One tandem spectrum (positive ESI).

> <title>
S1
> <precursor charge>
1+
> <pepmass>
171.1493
[72.0804] 100 <C4H10N+ loss of C5H9NO>
[153.1402] 44 <C9H17N2+ loss of H2O>
[130.1541] 30
[149.8847] 8
[143.1882] 7
[129.0141] 4
Assignment: Tentative composition C9H19N2O+. Elutes at 1883 s. Collision energy 35.
Chance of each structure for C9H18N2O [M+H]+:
CC(C)C(N)C(=O)N1CCCC1 (15%)
other (85%)

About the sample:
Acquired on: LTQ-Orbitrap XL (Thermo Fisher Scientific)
Run details: blank or medium control
Data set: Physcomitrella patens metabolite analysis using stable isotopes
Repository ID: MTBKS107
